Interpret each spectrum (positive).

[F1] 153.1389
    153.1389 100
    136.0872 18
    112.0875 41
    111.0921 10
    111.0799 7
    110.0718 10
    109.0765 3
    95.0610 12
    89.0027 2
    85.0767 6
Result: Tentative composition C9H17N2+. The call may need more than this one scan. Eluted at 837 s.

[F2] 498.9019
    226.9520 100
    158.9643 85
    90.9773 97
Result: Probably not a sample metabolite as such: salt cluster ion, C7H3O10F6Na6+. Eluted at 837 s.

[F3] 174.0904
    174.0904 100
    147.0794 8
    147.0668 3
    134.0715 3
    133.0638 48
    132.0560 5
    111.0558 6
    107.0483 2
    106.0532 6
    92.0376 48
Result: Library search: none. No confident formula. Neutral losses: HCN to 147.0794. Small ions: 147.0668 C7H7N4+, 134.0715 C7H8N3+, 132.0560 C7H6N3+. Eluted at 837 s.

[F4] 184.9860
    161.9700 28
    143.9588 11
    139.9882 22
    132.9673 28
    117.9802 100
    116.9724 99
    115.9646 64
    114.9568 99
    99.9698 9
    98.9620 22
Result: Reads as inorganic or metal-containing ion. Eluted at 838 s.

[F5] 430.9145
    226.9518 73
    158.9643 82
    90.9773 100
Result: Probably not a sample metabolite as such: salt cluster ion, C6H6O12Na7+. Eluted at 839 s.

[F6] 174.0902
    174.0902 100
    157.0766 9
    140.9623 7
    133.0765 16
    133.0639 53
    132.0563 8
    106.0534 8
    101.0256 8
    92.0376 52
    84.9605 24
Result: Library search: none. No confident formula. Small ions: 133.0765 C8H9N2+, 132.0563 C7H6N3+. Eluted at 843 s.

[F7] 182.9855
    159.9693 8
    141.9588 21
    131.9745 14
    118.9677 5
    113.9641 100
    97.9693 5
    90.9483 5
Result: Reads as inorganic or metal-containing ion. Eluted at 846 s.

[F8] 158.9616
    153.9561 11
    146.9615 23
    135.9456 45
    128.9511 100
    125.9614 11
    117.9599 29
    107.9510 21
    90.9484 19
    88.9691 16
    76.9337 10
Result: Reads as inorganic or metal-containing ion. Eluted at 847 s.

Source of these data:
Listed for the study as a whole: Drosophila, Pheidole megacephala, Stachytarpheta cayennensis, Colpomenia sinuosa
MS platform: Q Exactive
Extract: methanol-water (7:3)
Latitude and longitude as deposited: 21.64 N, 158.06 W
Method: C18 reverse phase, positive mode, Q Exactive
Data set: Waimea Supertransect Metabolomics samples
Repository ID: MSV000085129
